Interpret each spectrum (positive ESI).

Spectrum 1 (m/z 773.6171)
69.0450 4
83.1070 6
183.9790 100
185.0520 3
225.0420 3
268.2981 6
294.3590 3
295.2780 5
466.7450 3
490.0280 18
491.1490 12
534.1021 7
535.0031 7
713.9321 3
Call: A weak lead: SM 38:2;O3, C43H85N2O7P, [M+H]+. This scan alone may not settle the call. Estimated probability 0.67. tR 1330 s.
Assigned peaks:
  m/z 69.0450 C3H5N2+

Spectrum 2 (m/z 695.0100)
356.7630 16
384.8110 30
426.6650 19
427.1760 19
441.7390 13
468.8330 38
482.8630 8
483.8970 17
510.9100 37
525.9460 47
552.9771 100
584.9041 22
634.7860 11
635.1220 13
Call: Reads as inorganic or metal-containing ion. Estimated probability 0.65. tR 1331 s.

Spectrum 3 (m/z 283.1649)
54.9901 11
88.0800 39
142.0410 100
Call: Tentative composition C14H23N2O4+. This scan alone may not settle the call. Estimated probability 0.73. tR 1331 s.
Assigned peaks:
  m/z 142.0410 C10H6O+•
Chance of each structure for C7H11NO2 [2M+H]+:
  1-morpholin-4-ylprop-2-en-1-one, C=CC(=O)N1CCOCC1: 24%
  something else: 76%

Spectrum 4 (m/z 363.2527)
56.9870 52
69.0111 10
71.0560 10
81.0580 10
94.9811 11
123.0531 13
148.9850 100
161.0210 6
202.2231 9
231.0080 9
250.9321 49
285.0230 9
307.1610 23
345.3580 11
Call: Tentative composition C22H35O4+. This scan alone may not settle the call. Much of the strong signal is not assigned to this ion. tR 1331 s.

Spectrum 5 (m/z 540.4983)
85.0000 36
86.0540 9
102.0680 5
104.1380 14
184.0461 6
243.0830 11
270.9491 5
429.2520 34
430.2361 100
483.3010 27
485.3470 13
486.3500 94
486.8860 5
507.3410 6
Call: Tentative composition C33H66NO4+. Much of the strong signal is not assigned to this ion. tR 1331 s.

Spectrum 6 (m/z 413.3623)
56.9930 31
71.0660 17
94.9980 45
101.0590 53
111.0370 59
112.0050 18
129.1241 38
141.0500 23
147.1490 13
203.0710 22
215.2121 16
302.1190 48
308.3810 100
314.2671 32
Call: Tentative composition C25H49O4+. Much of the strong signal is not assigned to this ion. tR 1331 s.

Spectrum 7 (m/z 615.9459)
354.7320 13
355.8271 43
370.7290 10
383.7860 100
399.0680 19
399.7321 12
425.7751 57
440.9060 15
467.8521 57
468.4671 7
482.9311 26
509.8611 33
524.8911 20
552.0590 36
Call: Reads as inorganic or metal-containing ion. Estimated probability 0.65. tR 1332 s.

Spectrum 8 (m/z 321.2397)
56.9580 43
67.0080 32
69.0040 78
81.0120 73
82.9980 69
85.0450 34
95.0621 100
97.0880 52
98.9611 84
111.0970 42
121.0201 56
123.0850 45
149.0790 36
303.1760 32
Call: No annotation. tR 1332 s.

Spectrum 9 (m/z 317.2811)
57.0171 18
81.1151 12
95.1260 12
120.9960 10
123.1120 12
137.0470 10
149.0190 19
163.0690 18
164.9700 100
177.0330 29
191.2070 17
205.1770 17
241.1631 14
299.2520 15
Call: Tentative composition C20H38NaO+. Another ion of the same compound would help confirm this. Much of the strong signal is not assigned to this ion. tR 1332 s.

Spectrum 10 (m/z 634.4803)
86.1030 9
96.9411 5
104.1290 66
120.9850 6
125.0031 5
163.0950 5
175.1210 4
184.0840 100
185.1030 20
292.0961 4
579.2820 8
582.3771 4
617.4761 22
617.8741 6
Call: Tentative composition C34H69NO7P+. This scan alone may not settle the call. Much of the strong signal is not assigned to this ion. tR 1332 s.

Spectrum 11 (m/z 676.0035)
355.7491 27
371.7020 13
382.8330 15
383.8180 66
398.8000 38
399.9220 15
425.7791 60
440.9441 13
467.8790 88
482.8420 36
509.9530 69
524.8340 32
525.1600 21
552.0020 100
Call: Reads as inorganic or metal-containing ion. Estimated probability 0.65. tR 1332 s.

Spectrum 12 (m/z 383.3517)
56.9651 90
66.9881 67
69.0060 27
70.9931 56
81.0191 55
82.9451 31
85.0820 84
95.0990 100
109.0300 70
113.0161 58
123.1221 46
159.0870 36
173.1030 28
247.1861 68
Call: The ion is C24H47O3+. This scan alone may not settle the call. tR 1333 s.

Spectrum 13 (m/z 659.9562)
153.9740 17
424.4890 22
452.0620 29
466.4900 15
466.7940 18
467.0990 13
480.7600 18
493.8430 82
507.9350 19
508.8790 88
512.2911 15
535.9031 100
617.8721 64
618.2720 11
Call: Reads as inorganic or metal-containing ion. Estimated probability 0.65. tR 1333 s.

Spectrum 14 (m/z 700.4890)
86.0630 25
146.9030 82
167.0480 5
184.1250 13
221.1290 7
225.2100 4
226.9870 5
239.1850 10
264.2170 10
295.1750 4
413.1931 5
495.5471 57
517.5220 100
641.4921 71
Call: Tentative composition C36H72NNaO8P+. Likely class: Glycerophospholipids. Estimated probability 0.56. tR 1333 s.
Assigned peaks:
  m/z 167.0480 C12H7O+
  m/z 264.2170 C13H30NO4+
  m/z 495.5471 C34H71O+

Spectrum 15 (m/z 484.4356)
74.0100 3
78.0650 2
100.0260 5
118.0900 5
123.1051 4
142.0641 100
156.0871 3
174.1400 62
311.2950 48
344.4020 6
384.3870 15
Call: Tentative composition C29H58NO4+. tR 1334 s.

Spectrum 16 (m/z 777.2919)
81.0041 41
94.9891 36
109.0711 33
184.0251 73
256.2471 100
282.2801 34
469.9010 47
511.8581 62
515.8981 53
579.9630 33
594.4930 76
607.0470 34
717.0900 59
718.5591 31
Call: Tentative composition C33H49N2O19+. Another ion of the same compound would help confirm this. Much of the strong signal is not assigned to this ion. tR 1334 s.

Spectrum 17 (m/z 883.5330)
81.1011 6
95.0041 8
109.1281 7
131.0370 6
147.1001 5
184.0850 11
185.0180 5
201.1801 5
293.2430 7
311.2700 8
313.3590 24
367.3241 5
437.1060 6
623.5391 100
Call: Ion C47H80O13P+, likely [M+H]+ of C47H79O13P; structure open. Likely class: Glycerophospholipids. This scan alone may not settle the call. Estimated probability 0.91. tR 1334 s.
Assigned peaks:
  m/z 623.5391 C42H71O3+

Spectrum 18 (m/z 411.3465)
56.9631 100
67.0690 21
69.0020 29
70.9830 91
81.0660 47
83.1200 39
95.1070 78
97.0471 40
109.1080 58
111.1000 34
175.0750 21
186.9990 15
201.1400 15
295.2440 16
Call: The ion is C25H47O4+. This scan alone may not settle the call. Much of the strong signal is not assigned to this ion. tR 1334 s.

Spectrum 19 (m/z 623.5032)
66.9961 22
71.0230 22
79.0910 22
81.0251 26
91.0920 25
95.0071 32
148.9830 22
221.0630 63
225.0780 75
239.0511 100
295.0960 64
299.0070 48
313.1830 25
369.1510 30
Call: The ion is C41H67O4+. This scan alone may not settle the call. Much of the strong signal is not assigned to this ion. tR 1334 s.

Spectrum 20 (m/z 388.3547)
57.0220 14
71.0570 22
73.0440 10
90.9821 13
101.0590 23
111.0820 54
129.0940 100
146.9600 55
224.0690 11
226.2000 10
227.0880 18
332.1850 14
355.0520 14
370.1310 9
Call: The ion is C24H47NNaO+. Another ion of the same compound would help confirm this. Much of the strong signal is not assigned to this ion. tR 1334 s.

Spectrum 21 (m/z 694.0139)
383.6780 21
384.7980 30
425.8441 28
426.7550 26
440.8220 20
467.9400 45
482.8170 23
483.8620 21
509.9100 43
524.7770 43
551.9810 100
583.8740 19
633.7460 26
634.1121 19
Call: Reads as inorganic or metal-containing ion. Estimated probability 0.65. tR 1334 s.

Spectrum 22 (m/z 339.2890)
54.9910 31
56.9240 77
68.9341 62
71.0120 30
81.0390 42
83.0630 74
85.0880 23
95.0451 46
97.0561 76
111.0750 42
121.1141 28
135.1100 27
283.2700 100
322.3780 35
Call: Unknown. tR 1334 s.

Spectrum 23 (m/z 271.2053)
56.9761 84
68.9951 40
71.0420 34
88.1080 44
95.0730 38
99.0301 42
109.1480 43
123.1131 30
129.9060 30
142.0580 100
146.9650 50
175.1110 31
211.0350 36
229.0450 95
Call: No annotation. tR 1334 s.

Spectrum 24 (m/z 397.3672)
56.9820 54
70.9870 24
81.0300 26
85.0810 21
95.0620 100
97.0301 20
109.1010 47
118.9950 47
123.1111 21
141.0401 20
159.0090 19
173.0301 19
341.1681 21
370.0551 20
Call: Unassigned. tR 1334 s.

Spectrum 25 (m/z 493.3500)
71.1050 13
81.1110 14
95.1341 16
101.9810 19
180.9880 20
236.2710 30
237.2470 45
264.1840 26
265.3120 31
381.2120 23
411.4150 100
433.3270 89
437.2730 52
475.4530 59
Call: The ion is C27H50NaO6+. Another ion of the same compound would help confirm this. tR 1335 s.

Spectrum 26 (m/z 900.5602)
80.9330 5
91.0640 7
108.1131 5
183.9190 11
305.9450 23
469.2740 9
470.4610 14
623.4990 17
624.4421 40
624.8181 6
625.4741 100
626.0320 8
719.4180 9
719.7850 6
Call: Tentative composition C47H83NO13P+. Estimated probability 0.57. tR 1335 s.
Assigned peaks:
  m/z 469.2740 C32H37O3+
  m/z 623.4990 C34H72O7P+

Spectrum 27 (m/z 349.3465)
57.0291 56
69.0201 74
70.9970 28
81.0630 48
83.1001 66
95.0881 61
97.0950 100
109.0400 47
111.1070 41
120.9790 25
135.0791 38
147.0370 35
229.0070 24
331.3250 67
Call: Unknown. tR 1335 s.

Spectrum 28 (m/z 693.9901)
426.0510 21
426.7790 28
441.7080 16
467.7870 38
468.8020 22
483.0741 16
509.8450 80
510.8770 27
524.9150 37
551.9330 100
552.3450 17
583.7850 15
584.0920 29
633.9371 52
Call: Reads as inorganic or metal-containing ion. Estimated probability 0.65. tR 1335 s.

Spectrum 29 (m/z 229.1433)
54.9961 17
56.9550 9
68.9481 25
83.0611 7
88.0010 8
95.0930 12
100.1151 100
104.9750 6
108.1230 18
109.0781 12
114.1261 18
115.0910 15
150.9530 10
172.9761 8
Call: Tentative composition C12H21O4+. Another ion of the same compound would help confirm this. tR 1336 s.

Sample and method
Sample origin: Homo sapiens
Acquired on: Orbitrap Eclipse
Study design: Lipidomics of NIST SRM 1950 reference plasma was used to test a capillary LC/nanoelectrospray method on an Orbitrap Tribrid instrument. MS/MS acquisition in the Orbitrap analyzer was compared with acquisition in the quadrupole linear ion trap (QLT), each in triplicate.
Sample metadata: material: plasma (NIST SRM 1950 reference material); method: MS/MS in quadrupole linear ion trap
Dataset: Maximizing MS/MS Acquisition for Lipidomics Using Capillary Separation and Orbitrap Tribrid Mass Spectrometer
Keywords: lipidomics, nanoLC, tribrid instrument
